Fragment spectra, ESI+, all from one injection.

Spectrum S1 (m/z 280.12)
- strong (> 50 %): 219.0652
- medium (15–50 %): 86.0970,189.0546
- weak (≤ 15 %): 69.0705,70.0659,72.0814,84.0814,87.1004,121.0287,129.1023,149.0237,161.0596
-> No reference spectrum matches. No formula scored well. Fragments with one fitting formula: 86.0970 C5H12N+, 84.0814 C5H10N+. Eluted at 2.0 min.

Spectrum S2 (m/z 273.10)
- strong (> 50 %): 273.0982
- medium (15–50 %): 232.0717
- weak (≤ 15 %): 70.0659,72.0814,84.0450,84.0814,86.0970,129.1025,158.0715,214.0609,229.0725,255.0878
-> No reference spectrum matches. No formula scored well. Fragments with one fitting formula: 158.0715 C9H8N3+, 86.0970 C5H12N+, 84.0814 C5H10N+. Eluted at 2.0 min.

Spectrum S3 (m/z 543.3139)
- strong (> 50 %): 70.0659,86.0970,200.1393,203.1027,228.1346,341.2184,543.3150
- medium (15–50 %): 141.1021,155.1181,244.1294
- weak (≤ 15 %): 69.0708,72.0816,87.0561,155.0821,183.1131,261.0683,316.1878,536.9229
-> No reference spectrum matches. No formula scored well. Fragments with one fitting formula: 155.1181 C8H15N2O+, 141.1021 C7H13N2O+, 86.0970 C5H12N+. Eluted at 2.1 min.

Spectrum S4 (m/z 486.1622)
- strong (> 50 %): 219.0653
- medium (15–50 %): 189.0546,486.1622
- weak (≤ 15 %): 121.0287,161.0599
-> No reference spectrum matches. No formula scored well. Eluted at 2.1 min.

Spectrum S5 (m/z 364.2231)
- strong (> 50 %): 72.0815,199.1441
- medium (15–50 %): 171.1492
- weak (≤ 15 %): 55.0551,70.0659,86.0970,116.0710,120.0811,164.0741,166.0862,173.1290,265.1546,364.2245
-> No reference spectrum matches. No formula scored well. Fragments with one fitting formula: 171.1492 C9H19N2O+, 120.0811 C8H10N+, 86.0970 C5H12N+. Eluted at 2.2 min.

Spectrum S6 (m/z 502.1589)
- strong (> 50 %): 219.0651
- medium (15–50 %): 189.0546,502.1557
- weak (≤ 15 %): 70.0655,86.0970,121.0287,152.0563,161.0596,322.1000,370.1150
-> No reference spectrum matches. No formula scored well. Eluted at 2.2 min.

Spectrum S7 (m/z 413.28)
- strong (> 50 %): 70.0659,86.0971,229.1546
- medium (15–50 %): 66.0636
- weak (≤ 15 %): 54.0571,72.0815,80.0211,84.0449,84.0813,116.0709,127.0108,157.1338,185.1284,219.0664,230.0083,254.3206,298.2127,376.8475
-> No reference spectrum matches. No formula scored well. Fragments with one fitting formula: 157.1338 C8H17N2O+, 116.0709 C5H10NO2+, 86.0971 C5H12N+. Eluted at 2.3 min.

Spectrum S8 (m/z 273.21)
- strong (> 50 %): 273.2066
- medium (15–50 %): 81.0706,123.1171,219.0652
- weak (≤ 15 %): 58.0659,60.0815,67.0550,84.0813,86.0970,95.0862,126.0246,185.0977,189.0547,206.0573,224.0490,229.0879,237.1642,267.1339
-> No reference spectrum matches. No formula scored well. Fragments with one fitting formula: 123.1171 C9H15+, 95.0862 C7H11+, 86.0970 C5H12N+, 84.0813 C5H10N+. Eluted at 2.3 min.

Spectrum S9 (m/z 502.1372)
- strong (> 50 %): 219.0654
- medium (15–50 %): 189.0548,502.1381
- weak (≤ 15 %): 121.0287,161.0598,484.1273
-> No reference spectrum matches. No formula scored well. Eluted at 2.3 min.

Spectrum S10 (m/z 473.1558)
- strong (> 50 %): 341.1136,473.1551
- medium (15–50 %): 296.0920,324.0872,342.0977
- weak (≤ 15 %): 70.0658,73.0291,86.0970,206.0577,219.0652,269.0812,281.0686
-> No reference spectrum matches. No formula scored well. Fragments with one fitting formula: 86.0970 C5H12N+. Eluted at 2.3 min.

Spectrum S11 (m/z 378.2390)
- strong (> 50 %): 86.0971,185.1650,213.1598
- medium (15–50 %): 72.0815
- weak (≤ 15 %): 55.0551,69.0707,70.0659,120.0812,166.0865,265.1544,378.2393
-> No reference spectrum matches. No formula scored well. Fragments with one fitting formula: 120.0812 C8H10N+, 86.0971 C5H12N+. Eluted at 2.3 min.

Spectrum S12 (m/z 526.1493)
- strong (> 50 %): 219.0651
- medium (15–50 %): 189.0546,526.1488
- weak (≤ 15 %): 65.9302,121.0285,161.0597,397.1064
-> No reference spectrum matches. No formula scored well. Eluted at 2.5 min.

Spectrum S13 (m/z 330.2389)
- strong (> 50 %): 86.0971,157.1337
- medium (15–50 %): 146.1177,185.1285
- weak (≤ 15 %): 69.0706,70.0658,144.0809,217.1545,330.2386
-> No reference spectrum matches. No formula scored well. Fragments with one fitting formula: 157.1337 C8H17N2O+, 146.1177 C7H16NO2+, 86.0971 C5H12N+. Eluted at 2.5 min.

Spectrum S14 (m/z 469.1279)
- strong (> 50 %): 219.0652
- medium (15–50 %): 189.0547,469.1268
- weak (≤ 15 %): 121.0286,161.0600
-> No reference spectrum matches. No formula scored well. Eluted at 2.5 min.

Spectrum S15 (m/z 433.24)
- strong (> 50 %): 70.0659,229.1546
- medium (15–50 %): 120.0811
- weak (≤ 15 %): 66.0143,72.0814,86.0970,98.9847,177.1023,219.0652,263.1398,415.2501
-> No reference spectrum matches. No formula scored well. Fragments with one fitting formula: 120.0811 C8H10N+, 86.0970 C5H12N+. Eluted at 2.5 min.

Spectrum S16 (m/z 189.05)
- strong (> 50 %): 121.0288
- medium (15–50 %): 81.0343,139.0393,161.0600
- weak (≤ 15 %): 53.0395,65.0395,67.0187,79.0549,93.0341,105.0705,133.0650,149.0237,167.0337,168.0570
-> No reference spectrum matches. No formula scored well. Eluted at 2.6 min.

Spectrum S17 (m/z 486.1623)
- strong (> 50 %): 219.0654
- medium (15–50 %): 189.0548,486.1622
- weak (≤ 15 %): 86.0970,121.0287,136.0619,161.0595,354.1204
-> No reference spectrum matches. No formula scored well. Eluted at 2.6 min.

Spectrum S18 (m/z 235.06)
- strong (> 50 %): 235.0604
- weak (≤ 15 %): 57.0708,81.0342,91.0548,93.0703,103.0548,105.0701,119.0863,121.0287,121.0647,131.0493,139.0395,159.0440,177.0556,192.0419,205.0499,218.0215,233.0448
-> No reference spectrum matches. No formula scored well. Fragments with one fitting formula: 121.0647 C8H9O+, 103.0548 C8H7+, 93.0703 C7H9+, 91.0548 C7H7+. Eluted at 2.6 min.

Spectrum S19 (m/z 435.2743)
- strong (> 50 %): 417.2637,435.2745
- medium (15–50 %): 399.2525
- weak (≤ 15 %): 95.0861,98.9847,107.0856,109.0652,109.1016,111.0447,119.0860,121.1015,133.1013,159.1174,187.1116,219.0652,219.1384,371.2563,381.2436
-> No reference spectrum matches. No formula scored well. Fragments with one fitting formula: 133.1013 C10H13+, 121.1015 C9H13+, 109.0652 C7H9O+, 107.0856 C8H11+, 95.0861 C7H11+. Eluted at 2.7 min.

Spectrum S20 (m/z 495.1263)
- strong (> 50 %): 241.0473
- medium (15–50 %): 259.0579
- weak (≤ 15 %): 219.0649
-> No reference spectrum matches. No formula scored well. Eluted at 2.7 min.

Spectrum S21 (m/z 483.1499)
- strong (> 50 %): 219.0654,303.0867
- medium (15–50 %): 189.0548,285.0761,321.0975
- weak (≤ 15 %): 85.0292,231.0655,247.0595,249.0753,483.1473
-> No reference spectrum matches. No formula scored well. Eluted at 2.7 min.

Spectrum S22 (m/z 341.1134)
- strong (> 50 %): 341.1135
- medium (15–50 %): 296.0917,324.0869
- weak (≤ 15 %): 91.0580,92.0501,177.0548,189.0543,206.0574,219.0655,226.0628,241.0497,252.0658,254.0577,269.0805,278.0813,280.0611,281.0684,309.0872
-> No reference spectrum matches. No formula scored well. Fragments with one fitting formula: 92.0501 C6H6N+. Eluted at 2.7 min.

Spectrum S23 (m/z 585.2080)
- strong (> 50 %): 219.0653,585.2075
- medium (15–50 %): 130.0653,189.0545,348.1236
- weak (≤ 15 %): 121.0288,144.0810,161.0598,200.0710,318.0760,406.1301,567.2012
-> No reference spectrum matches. No formula scored well. Fragments with one fitting formula: 144.0810 C10H10N+, 130.0653 C9H8N+. Eluted at 2.7 min.

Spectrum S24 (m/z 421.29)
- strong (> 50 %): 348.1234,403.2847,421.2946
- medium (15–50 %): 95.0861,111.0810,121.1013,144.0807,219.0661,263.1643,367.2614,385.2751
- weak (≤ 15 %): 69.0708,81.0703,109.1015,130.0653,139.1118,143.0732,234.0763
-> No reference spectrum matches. No formula scored well. Fragments with one fitting formula: 144.0807 C10H10N+, 139.1118 C9H15O+, 130.0653 C9H8N+, 121.1013 C9H13+, 111.0810 C7H11O+, 109.1015 C8H13+, 95.0861 C7H11+, 81.0703 C6H9+. Eluted at 2.8 min.

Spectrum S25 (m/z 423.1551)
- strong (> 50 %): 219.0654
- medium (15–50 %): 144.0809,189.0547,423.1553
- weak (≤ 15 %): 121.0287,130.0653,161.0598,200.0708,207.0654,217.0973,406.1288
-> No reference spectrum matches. No formula scored well. Fragments with one fitting formula: 144.0809 C10H10N+, 130.0653 C9H8N+. Eluted at 2.8 min.

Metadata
Source: Botrytis cinerea
Mass spectrometer: Q Exactive Plus
Preparation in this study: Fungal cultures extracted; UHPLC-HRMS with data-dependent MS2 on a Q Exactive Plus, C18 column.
Method: UHPLC-HRMS ddMS2 C18 Q Exactive Plus
Dataset: environmental fungi dataset 01
Tags: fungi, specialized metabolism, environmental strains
